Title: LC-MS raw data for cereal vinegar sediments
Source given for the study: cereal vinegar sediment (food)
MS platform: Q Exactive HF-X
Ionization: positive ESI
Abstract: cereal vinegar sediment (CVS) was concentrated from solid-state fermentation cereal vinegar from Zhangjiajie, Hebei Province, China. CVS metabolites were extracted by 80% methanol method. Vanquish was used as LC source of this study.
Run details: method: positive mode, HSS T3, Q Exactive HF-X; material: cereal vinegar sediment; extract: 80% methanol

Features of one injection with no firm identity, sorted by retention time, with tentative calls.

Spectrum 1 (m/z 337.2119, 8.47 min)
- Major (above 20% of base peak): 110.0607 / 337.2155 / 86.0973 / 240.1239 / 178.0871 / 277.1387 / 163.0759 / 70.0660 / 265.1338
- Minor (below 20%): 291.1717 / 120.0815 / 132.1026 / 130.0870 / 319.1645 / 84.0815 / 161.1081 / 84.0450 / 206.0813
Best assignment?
Ion formula probably C18H29N2O4+. This spectrum alone may not be enough to confirm it. Estimated probability 0.56.
Ranked candidates for C18H28N2O4 [M+H]+: Acebutolol, CCCC(=O)Nc1ccc(OCC(O)CNC(C)C)c(C(C)=O)c1, p=0.30; CC(=O)c1cc(NC(=O)C(C)C)ccc1OCC(O)CNC(C)C, p=0.06; something else, p=0.64

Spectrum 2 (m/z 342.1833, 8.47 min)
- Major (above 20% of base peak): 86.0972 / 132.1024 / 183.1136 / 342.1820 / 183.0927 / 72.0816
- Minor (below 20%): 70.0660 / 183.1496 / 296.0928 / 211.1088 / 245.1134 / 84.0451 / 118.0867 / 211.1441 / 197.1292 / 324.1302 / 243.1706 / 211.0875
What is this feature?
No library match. No confident formula. Fragments with one fitting formula: 132.1024 C6H14NO2+, 86.0972 C5H12N+, 72.0816 C4H10N+, 70.0660 C4H8N+. Possible markers: 86.0972 (leucine or isoleucine immonium), 70.0660 (proline immonium).

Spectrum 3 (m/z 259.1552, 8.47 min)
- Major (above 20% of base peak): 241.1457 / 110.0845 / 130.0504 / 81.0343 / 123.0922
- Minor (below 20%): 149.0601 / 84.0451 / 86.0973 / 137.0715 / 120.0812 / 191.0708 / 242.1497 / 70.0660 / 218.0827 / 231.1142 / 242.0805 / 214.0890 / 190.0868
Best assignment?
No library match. Formula candidates: C14H19N4O+ 0.95. If right, neutral C14H18N4O, [M+H]+. Mass differences fit H2O to 241.1457. Fragments with one fitting formula: 137.0715 C7H9N2O+, 123.0922 C7H11N2+, 120.0812 C8H10N+, 86.0973 C5H12N+, 84.0451 C4H6NO+, 81.0343 C5H5O+.
